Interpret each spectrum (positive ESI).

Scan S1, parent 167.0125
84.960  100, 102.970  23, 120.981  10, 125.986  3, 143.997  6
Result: Likely inorganic or metal-containing ion. (p = 0.80). Retention 459 s.

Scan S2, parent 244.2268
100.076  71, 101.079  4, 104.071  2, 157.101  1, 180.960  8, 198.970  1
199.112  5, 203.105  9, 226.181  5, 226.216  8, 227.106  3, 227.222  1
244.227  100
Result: Losses from the precursor: H2O to 226.216. Tentative formulas, best first: C14H30NO2+ (score 0.77, explains 43%). If right, neutral C14H29NO2, [M+H]+. Under C14H30NO2+: fragments: 226.216 C14H28NO+, 100.076 C5H10NO+. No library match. Retention 468 s.

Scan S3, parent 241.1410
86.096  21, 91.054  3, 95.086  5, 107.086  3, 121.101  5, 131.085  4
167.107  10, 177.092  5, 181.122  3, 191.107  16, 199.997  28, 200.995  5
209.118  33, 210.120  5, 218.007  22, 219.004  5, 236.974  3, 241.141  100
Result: By mass alone: 86.096 C5H12N+. No confident formula. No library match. Retention 475 s.

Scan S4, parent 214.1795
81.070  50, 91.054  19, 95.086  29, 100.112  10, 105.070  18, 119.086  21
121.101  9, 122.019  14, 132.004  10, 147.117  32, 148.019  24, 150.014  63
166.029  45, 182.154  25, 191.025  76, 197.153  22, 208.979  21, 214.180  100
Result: C12H24NO2+; most likely C12H23NO2 as [M+H]+. No structure assigned. Retention 458 s.

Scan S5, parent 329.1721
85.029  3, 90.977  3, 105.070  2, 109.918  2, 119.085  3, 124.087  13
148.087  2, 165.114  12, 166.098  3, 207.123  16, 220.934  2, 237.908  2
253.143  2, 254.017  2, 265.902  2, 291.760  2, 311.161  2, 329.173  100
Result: The ion is C18H26NaO4+. Another ion of the same compound would help confirm this. Retention 475 s.

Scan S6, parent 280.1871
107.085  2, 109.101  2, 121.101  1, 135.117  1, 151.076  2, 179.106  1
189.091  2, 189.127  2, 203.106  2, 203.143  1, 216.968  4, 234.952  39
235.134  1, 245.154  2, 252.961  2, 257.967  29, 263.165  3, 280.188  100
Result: Likely inorganic or metal-containing ion. (p = 0.80). Retention 476 s.

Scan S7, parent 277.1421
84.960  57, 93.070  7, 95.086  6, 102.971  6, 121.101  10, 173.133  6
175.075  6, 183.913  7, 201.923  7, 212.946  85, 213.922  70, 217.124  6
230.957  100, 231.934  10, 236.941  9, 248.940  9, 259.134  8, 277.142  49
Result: Ion formula probably C16H21O4+. A better scan would help confirm this. Much of the strong signal is not assigned to this ion. Retention 464 s.

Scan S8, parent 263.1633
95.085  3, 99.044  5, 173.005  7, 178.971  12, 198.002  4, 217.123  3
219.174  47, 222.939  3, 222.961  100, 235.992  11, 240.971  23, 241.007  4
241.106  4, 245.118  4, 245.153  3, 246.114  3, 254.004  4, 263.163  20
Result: The ion is C16H23O3+. A better scan would help confirm this. Much of the strong signal is not assigned to this ion. Retention 475 s.

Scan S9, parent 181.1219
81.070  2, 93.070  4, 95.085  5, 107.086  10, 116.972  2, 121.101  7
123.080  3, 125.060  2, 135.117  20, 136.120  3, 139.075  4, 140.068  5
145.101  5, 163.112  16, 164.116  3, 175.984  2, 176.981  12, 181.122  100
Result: [M+H]+ of C11H16O2, probably Dihydroactinidiolide, CC1(C)CCCC2(C)OC(=O)C=C12. (p = 0.84). Retention 468 s.
Candidates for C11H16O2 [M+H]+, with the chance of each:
  Dihydroactinidiolide, CC1(C)CCCC2(C)OC(=O)C=C12 0.84
  other 0.16
Peak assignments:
  181.122: C11H17O2+ (precursor)
  163.112: C11H15O+
  145.101: C11H13+
  139.075: C8H11O2+
  135.117: C10H15+
  125.060: C7H9O2+
  123.080: C8H11O+
  121.101: C9H13+
  107.086: C8H11+
  95.085: C7H11+
  93.070: C7H9+
  81.070: C6H9+

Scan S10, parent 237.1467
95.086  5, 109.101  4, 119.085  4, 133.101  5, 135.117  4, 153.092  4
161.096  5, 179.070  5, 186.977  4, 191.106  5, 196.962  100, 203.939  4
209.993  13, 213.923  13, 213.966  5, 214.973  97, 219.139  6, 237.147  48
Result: By mass alone: 133.101 C10H13+, 95.086 C7H11+. No confident formula. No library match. Retention 474 s.

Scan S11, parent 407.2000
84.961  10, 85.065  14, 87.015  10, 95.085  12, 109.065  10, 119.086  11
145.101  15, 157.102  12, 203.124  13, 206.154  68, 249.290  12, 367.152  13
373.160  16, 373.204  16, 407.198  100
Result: By mass alone: 157.102 C12H13+, 145.101 C11H13+, 119.086 C9H11+, 109.065 C7H9O+, 95.085 C7H11+, 85.065 C5H9O+. No confident formula. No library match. Retention 470 s.

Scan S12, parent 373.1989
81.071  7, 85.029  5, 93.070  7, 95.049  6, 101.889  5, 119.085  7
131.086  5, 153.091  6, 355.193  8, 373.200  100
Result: Ion formula probably C20H30NaO5+. A better scan would help confirm this. (p = 0.86). Retention 479 s.
Peak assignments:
  373.200: C20H30NaO5+ (precursor)
  153.091: C9H13O2+
  131.086: C10H11+
  119.085: C9H11+
  95.049: C6H7O+
  93.070: C7H9+
  85.029: C4H5O2+
  81.071: C6H9+

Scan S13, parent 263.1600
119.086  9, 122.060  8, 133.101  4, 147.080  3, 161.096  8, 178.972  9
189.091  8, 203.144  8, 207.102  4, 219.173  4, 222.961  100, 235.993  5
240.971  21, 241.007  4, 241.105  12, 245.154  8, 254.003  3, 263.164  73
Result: No confident formula. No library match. Retention 459 s.

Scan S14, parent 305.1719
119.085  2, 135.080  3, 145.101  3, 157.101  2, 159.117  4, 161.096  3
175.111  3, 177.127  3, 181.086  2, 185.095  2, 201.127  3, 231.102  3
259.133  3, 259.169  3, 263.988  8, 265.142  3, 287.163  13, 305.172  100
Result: Ion formula probably C16H26NaO4+. (p = 0.83). Retention 458 s.
Peak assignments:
  305.172: C16H26NaO4+ (precursor)
  287.163: C16H24NaO3+
  201.127: C14H17O+
  185.095: C13H13O+
  181.086: C10H13O3+
  177.127: C12H17O+
  175.111: C12H15O+
  161.096: C11H13O+
  159.117: C12H15+
  157.101: C12H13+
  145.101: C11H13+
  135.080: C9H11O+
  119.085: C9H11+

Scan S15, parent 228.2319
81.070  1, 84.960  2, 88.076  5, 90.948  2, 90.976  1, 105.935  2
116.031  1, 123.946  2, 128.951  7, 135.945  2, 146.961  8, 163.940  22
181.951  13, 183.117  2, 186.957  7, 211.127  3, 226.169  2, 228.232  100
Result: Likely inorganic or metal-containing ion. (p = 0.80). Retention 467 s.

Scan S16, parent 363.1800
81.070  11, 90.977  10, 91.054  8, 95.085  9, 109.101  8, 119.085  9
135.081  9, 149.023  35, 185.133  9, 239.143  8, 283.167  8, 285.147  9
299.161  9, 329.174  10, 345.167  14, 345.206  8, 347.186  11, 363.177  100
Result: By mass alone: 135.081 C9H11O+, 119.085 C9H11+, 109.101 C8H13+, 95.085 C7H11+, 91.054 C7H7+, 81.070 C6H9+. No confident formula. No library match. Retention 466 s.

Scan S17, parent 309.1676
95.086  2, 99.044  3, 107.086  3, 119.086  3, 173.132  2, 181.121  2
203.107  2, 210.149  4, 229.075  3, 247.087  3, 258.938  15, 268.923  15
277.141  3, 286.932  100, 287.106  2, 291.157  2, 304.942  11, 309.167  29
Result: Ion formula probably C17H25O5+. A better scan would help confirm this. Much of the strong signal is not assigned to this ion. Retention 469 s.

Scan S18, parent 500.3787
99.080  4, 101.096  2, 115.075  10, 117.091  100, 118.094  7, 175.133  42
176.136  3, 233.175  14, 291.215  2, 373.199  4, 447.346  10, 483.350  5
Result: [M+NH4]+ of C24H50O9, probably PPG (8), CC(O)COC(C)COC(C)COC(C)COC(C)COC(C)COC(C)COC(C)CO. Class: Organooxygen compounds. (p = 0.76). Retention 460 s.
Candidates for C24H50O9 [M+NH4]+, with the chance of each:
  PPG (8), CC(O)COC(C)COC(C)COC(C)COC(C)COC(C)COC(C)COC(C)CO 0.76
  OCCCOCCCOCCCOCCCOCCCOCCCOCCCOCCCO 0.05
  CC(O)COC(C)COC(C)COC(C)COCC(C)OCC(C)OCC(C)OCC(C)O 0.04
  other 0.15
Peak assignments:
  233.175: C12H25O4+
  175.133: C9H19O3+
  117.091: C6H13O2+
  115.075: C6H11O2+
  99.080: C6H11O+

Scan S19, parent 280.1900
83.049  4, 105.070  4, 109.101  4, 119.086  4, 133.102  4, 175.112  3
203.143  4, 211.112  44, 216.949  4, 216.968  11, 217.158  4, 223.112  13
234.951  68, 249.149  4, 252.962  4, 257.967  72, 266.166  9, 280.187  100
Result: By mass alone: 133.102 C10H13+, 119.086 C9H11+, 109.101 C8H13+, 105.070 C8H9+, 83.049 C5H7O+. No confident formula. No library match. Retention 463 s.

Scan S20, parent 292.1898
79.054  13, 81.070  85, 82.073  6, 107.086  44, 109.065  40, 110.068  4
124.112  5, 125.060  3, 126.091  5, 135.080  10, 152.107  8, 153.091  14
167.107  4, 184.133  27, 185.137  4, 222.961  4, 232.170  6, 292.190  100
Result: Ion formula probably C17H26NO3+. (p = 0.79). Retention 467 s.
Peak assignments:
  292.190: C17H26NO3+ (precursor)
  232.170: C15H22NO+
  184.133: C10H18NO2+
  167.107: C10H15O2+
  153.091: C9H13O2+
  152.107: C9H14NO+
  135.080: C9H11O+
  126.091: C7H12NO+
  124.112: C8H14N+
  109.065: C7H9O+
  107.086: C8H11+
  81.070: C6H9+
  79.054: C6H7+

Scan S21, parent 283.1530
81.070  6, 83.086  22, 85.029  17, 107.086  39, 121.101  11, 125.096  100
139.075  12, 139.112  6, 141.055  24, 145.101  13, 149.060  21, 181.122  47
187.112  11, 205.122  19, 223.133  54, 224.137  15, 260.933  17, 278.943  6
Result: C15H23O5+; most likely C15H22O5 as [M+H]+. No structure assigned. (p = 0.88). Retention 477 s.
Peak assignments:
  223.133: C13H19O3+
  205.122: C13H17O2+
  187.112: C13H15O+
  181.122: C11H17O2+
  149.060: C9H9O2+
  145.101: C11H13+
  141.055: C7H9O3+
  139.112: C9H15O+
  139.075: C8H11O2+
  125.096: C8H13O+
  121.101: C9H13+
  107.086: C8H11+
  85.029: C4H5O2+
  83.086: C6H11+
  81.070: C6H9+

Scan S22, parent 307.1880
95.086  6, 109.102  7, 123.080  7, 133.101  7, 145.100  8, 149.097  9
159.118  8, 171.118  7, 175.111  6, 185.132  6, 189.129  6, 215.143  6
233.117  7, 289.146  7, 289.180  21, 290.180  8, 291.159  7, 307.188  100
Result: Ion formula probably C16H28NaO4+. A better scan would help confirm this. (p = 0.71). Retention 470 s.
Peak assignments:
  307.188: C16H28NaO4+ (precursor)
  215.143: C15H19O+
  185.132: C14H17+
  159.118: C12H15+
  149.097: C10H13O+
  145.100: C11H13+
  133.101: C10H13+
  123.080: C8H11O+
  109.102: C8H13+
  95.086: C7H11+

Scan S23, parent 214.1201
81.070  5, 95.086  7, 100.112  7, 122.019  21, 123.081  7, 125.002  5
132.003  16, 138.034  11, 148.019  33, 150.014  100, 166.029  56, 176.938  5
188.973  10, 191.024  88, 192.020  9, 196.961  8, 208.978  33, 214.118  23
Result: The ion is C12H17NNaO+. Another ion of the same compound would help confirm this. Much of the strong signal is not assigned to this ion. Retention 468 s.

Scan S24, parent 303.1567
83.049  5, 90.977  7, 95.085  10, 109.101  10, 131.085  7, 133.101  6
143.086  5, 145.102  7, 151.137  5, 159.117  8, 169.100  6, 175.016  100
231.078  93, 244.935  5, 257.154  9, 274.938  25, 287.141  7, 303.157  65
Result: Ion formula probably C16H24NaO4+. A better scan would help confirm this. Much of the strong signal is not assigned to this ion. Retention 466 s.

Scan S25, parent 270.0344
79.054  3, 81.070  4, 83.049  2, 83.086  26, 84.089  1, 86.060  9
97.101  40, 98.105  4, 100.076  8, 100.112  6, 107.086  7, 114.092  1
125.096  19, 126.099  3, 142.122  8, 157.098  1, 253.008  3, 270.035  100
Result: Tentative formulas, best first: C12H13ClNO2S+ (score 0.85, explains 70%). If right, neutral C12H12ClNO2S, [M+H]+. Under C12H13ClNO2S+: fragment formulas: 253.008 C12H10ClO2S+, 107.086 C8H11+, 100.076 C5H10NO+, 86.060 C4H8NO+, 83.086 C6H11+, 81.070 C6H9+, 79.054 C6H7+. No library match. Retention 465 s.

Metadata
Source given for the study: environmental samples
Acquired on: Q Exactive
Preparation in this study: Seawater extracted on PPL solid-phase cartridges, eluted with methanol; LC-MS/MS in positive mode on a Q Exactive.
Sample: material: seawater dissolved organic matter; extract: PPL solid-phase extraction; method: positive mode
Dataset: Marine DOM Hawaii K-Bay Survey
Tags: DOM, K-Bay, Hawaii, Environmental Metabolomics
